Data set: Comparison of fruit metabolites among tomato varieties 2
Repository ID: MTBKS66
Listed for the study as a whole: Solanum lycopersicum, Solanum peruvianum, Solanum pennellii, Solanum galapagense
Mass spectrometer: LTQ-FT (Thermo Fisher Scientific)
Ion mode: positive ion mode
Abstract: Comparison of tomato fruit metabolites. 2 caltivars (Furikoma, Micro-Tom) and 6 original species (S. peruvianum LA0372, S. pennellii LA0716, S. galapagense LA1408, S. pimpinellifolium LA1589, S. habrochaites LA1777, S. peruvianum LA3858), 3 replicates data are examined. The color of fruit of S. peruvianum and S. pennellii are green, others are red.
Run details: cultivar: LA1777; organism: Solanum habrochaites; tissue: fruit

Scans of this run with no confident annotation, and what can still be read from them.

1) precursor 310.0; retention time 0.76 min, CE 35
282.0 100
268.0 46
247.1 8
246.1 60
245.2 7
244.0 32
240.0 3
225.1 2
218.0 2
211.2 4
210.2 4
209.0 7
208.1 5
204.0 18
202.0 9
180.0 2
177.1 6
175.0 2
Likely inorganic or metal-containing ion. A better scan would help confirm this. (p = 0.78)

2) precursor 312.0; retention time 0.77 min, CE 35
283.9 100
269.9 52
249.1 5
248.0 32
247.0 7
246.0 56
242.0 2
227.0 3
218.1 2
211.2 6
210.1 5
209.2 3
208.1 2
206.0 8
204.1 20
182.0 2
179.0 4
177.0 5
Likely inorganic or metal-containing ion. A better scan would help confirm this. (p = 0.78)

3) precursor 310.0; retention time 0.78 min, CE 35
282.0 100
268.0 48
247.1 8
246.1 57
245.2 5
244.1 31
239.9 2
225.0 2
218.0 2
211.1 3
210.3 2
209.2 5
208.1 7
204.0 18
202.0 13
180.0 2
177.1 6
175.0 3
Likely inorganic or metal-containing ion. A better scan would help confirm this. (p = 0.78)

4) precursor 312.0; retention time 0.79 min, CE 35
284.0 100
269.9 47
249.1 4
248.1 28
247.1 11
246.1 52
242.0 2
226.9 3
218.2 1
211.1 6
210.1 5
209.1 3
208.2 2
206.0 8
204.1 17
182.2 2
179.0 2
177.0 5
Likely inorganic or metal-containing ion. A better scan would help confirm this. (p = 0.78)

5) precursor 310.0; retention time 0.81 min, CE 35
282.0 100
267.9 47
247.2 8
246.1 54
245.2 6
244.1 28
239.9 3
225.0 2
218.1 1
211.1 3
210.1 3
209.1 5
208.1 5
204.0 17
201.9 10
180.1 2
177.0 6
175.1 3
Likely inorganic or metal-containing ion. A better scan would help confirm this. (p = 0.78)

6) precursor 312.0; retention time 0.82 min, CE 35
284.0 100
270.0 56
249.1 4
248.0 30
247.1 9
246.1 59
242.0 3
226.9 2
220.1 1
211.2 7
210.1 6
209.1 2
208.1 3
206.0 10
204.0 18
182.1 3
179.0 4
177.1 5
Likely inorganic or metal-containing ion. A better scan would help confirm this. (p = 0.78)

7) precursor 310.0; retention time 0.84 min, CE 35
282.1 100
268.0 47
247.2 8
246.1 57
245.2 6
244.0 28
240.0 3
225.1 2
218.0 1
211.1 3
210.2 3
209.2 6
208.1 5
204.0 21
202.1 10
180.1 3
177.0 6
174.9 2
Likely inorganic or metal-containing ion. A better scan would help confirm this. (p = 0.78)

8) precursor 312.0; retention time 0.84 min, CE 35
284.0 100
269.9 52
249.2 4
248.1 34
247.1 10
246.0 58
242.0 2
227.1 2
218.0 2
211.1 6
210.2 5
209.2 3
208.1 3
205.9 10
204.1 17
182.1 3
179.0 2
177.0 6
Likely inorganic or metal-containing ion. A better scan would help confirm this. (p = 0.78)

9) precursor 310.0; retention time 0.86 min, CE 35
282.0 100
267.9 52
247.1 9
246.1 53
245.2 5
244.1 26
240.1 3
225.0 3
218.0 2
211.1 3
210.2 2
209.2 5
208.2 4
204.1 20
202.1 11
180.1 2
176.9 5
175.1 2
Likely inorganic or metal-containing ion. A better scan would help confirm this. (p = 0.78)

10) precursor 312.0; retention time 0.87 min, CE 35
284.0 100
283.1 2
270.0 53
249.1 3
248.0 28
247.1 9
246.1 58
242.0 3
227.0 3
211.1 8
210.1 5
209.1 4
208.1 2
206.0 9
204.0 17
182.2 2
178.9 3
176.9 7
Likely inorganic or metal-containing ion. A better scan would help confirm this. (p = 0.78)

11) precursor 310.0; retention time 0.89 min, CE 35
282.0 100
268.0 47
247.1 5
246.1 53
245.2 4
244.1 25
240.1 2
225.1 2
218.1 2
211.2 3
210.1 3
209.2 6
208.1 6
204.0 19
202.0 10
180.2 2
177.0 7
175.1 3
Likely inorganic or metal-containing ion. A better scan would help confirm this. (p = 0.78)

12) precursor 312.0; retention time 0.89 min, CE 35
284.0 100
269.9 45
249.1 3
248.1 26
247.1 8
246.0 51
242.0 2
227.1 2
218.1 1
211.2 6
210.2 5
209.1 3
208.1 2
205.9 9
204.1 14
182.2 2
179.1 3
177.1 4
Likely inorganic or metal-containing ion. A better scan would help confirm this. (p = 0.78)

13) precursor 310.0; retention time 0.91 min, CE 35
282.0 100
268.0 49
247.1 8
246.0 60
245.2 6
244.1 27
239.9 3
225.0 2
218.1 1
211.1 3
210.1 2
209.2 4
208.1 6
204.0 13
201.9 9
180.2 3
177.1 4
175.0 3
Likely inorganic or metal-containing ion. A better scan would help confirm this. (p = 0.78)

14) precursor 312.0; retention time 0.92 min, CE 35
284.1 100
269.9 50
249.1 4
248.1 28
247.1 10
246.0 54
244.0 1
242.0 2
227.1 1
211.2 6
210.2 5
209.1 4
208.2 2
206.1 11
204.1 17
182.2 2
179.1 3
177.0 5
Likely inorganic or metal-containing ion. A better scan would help confirm this. (p = 0.78)

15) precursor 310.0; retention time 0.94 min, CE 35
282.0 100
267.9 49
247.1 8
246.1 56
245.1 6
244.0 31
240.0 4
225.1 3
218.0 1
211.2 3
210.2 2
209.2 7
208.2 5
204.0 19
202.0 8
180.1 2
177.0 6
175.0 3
Likely inorganic or metal-containing ion. A better scan would help confirm this. (p = 0.78)

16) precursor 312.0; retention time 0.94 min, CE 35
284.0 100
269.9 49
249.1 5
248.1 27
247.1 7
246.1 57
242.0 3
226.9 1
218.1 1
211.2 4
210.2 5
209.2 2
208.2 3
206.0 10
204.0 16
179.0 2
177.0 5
Likely inorganic or metal-containing ion. A better scan would help confirm this. (p = 0.78)

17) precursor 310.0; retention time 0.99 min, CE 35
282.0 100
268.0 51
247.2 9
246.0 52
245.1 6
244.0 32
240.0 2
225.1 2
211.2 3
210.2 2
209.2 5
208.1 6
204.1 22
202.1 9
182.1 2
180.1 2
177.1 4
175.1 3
Likely inorganic or metal-containing ion. A better scan would help confirm this. (p = 0.78)

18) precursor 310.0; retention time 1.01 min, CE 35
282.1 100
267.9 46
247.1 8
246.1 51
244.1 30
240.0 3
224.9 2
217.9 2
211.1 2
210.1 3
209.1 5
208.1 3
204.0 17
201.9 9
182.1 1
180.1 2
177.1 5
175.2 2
Likely inorganic or metal-containing ion. A better scan would help confirm this. (p = 0.78)

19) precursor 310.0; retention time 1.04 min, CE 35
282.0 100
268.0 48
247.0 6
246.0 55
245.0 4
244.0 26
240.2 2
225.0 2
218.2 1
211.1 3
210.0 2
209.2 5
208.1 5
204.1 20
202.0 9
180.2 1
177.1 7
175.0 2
Likely inorganic or metal-containing ion. A better scan would help confirm this. (p = 0.78)

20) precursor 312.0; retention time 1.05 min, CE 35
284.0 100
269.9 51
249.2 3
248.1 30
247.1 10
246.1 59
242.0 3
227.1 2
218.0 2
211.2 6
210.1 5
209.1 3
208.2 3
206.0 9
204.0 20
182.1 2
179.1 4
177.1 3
Likely inorganic or metal-containing ion. A better scan would help confirm this. (p = 0.78)

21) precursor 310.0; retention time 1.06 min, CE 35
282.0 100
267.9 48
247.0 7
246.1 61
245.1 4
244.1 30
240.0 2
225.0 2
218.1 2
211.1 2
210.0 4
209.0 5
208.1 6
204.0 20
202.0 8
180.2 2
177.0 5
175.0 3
Likely inorganic or metal-containing ion. A better scan would help confirm this. (p = 0.78)

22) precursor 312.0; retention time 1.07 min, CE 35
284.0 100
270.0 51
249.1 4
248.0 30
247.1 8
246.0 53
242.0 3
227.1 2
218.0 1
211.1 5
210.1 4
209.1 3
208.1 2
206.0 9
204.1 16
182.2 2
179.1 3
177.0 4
Likely inorganic or metal-containing ion. A better scan would help confirm this. (p = 0.78)

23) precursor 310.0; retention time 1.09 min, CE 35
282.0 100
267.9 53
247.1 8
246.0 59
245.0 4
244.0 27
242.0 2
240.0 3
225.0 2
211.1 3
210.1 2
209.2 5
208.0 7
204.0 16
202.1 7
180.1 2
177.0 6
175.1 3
Likely inorganic or metal-containing ion. A better scan would help confirm this. (p = 0.78)

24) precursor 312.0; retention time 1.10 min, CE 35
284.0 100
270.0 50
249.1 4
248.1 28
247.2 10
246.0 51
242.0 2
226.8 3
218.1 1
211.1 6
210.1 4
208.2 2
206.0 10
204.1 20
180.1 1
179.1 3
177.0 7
Likely inorganic or metal-containing ion. A better scan would help confirm this. (p = 0.78)

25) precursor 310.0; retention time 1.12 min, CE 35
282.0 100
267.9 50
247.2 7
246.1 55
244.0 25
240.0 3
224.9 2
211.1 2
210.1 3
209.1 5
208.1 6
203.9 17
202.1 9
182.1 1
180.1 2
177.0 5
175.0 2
Likely inorganic or metal-containing ion. A better scan would help confirm this. (p = 0.78)
